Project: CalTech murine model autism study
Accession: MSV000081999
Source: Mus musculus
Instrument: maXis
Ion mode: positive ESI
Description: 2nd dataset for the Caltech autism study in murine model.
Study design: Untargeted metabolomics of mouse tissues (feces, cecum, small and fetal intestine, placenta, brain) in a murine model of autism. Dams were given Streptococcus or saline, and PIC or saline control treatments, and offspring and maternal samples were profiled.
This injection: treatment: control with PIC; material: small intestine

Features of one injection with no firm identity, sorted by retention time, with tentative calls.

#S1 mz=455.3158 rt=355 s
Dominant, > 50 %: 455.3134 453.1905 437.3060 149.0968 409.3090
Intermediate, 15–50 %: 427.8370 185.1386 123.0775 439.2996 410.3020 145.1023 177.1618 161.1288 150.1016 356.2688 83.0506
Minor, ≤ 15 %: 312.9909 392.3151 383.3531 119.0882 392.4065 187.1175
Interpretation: Composition C29H43O4+; not identified further. Some main peaks are unassigned, so the spectrum may be mixed.

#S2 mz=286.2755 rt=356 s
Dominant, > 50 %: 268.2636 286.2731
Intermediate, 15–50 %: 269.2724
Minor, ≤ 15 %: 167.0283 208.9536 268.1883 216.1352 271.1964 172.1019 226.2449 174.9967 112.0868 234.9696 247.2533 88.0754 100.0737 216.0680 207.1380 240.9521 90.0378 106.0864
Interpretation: Ion C17H36NO2+, likely [M+H]+ of C17H35NO2; structure open. A better scan would help confirm this. Confidence 0.75.
Peak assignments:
268.2636 C17H34NO+ loss of H2O
286.2731 C17H36NO2+ (precursor)

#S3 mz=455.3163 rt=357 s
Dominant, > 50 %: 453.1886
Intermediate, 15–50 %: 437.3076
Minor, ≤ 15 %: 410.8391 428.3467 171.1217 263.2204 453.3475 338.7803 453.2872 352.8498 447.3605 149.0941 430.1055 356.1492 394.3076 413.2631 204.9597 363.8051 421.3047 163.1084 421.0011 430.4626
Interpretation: Composition C29H43O4+; not identified further. A better scan would help confirm this. Some main peaks are unassigned, so the spectrum may be mixed.

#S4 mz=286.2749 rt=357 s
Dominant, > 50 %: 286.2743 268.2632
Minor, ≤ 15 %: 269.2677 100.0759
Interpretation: Ion C17H36NO2+, likely [M+H]+ of C17H35NO2; structure open. A better scan would help confirm this. Confidence 0.75.
Peak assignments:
100.0759 C5H10NO+ loss of C12H26O
268.2632 C17H34NO+ loss of H2O
286.2743 C17H36NO2+ (precursor)

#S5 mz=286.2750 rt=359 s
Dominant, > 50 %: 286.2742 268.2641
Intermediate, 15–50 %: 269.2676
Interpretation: Ion C17H36NO2+, likely [M+H]+ of C17H35NO2; structure open. A better scan would help confirm this. Confidence 0.77.
Peak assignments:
268.2641 C17H34NO+ loss of H2O
286.2742 C17H36NO2+ (precursor)

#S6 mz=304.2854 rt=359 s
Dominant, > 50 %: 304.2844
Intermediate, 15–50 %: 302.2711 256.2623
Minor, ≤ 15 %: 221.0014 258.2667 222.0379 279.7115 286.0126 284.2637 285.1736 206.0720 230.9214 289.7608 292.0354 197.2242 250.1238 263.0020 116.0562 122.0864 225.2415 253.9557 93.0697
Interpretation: Ion formula probably C17H38NO3+. A better scan would help confirm this.

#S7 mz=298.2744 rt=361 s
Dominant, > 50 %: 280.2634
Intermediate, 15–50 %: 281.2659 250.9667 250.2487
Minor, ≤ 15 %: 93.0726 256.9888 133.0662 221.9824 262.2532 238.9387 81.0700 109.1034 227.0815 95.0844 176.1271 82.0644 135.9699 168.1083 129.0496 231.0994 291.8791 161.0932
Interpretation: Ion C18H36NO2+, likely [M+H]+ of C18H35NO2; structure open. Confidence 0.77.
Peak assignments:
81.0700 C6H9+
82.0644 C5H8N+
262.2532 C18H32N+ loss of 2 H2O
280.2634 C18H34NO+ loss of H2O

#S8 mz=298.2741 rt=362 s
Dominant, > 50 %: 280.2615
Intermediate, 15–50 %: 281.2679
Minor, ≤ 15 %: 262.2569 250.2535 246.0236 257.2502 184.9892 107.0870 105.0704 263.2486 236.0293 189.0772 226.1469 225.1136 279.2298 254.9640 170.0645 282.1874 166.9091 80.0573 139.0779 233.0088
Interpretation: Ion C18H36NO2+, likely [M+H]+ of C18H35NO2; structure open.

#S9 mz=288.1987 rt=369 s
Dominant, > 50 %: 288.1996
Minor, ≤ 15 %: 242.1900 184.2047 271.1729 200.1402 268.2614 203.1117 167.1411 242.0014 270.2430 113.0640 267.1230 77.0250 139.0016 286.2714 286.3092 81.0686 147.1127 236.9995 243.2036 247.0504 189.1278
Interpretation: Ion formula probably C15H30NO2S+. A better scan would help confirm this.

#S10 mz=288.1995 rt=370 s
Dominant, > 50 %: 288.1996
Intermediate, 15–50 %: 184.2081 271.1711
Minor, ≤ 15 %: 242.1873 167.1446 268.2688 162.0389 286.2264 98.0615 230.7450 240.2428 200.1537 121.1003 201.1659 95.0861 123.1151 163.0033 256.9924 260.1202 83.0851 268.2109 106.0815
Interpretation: Ion formula probably C15H30NO2S+.

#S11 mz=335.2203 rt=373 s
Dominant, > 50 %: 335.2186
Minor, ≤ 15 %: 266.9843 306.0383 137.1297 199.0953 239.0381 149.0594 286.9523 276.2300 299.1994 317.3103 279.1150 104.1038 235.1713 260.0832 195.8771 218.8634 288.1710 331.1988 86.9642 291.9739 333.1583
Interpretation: Ion formula probably C18H32NaO4+. A better scan would help confirm this.

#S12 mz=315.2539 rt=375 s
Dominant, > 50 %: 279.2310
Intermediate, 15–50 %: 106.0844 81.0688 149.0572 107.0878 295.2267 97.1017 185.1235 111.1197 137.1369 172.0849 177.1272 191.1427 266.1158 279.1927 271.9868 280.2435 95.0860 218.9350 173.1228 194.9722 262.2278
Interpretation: Ion formula probably C18H35O4+. Some main peaks are unassigned, so the spectrum may be mixed.

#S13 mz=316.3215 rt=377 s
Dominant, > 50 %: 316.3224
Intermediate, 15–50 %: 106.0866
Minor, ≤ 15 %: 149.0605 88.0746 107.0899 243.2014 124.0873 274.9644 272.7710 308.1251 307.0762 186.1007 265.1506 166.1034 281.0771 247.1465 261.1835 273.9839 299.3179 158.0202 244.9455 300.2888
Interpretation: Ion formula probably C19H42NO2+.

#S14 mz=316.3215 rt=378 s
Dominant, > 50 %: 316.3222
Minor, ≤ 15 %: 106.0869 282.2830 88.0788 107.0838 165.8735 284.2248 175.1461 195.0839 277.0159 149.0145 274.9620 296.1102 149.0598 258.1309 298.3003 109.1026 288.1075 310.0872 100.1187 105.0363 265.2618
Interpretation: Ion formula probably C19H42NO2+.

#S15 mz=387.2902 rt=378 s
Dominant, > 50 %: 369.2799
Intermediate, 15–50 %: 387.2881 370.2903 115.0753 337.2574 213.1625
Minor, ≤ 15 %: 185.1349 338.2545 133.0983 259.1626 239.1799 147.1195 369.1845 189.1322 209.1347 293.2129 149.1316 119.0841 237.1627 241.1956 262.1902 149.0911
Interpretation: Ion formula probably C25H39O3+. Confidence 0.89.
Peak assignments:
115.0753 C6H11O2+
149.1316 C11H17+
239.1799 C18H23+ loss of C7H16O3
241.1956 C18H25+ loss of C7H14O3
369.2799 C25H37O2+ loss of H2O
387.2881 C25H39O3+ (precursor)

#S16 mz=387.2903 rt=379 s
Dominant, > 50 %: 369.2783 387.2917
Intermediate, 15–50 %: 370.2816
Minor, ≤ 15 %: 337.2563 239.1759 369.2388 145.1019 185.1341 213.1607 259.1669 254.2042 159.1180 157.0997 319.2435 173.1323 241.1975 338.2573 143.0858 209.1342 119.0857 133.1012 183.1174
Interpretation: Losses from the precursor: H2O to 369.2783. Ranked ion formulas (unconfirmed): C25H39O3+, score 0.91. If C25H39O3+: fragment formulas: 369.2783 C25H37O2+, 173.1323 C13H17+, 145.1019 C11H13+, 143.0858 C11H11+. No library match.

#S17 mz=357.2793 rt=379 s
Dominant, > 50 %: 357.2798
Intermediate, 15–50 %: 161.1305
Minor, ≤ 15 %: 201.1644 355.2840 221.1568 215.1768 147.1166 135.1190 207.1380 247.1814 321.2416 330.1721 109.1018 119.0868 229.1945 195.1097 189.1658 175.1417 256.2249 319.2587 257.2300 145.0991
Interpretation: Ion formula probably C24H37O2+.

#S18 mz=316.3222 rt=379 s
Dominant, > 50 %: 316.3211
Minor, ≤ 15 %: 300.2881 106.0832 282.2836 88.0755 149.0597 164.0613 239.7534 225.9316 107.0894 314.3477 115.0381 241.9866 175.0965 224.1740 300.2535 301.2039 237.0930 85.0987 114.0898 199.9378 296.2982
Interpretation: Ion formula probably C19H42NO2+. A better scan would help confirm this.

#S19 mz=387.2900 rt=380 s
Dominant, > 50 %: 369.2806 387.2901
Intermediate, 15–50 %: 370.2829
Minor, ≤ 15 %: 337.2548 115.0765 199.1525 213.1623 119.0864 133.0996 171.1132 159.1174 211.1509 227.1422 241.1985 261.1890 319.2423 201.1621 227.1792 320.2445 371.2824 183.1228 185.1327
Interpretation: Composition C25H39O3+; not identified further. A better scan would help confirm this.

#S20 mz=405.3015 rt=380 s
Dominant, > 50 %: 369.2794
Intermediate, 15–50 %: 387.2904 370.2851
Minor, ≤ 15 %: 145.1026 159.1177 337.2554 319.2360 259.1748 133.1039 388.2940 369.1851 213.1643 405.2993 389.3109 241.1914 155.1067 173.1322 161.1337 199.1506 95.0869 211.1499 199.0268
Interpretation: Ion C25H41O4+, likely [M+H]+ of C25H40O4; structure open. Class: Steroids and steroid derivatives. Confidence 0.76.
Peak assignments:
155.1067 C9H15O2+
159.1177 C12H15+
173.1322 C13H17+
213.1643 C16H21+ loss of C9H20O4
369.2794 C25H37O2+ loss of 2 H2O
387.2904 C25H39O3+ loss of H2O
405.2993 C25H41O4+ (precursor)

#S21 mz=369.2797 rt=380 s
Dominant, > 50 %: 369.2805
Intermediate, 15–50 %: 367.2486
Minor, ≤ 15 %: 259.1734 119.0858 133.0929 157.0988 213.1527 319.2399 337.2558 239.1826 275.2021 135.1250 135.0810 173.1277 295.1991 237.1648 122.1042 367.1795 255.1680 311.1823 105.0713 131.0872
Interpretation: Composition C25H37O2+; not identified further. Another ion of the same compound would help confirm this.

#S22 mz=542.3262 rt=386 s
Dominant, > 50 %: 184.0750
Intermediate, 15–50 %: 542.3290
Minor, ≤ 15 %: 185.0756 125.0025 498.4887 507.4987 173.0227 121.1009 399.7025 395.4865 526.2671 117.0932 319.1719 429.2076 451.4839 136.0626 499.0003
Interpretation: Ion formula probably C28H49NO7P+. Class: Glycerophospholipids. Confidence 0.68.
Peak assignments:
184.0750 C12H10NO+
542.3290 C28H49NO7P+ (precursor)
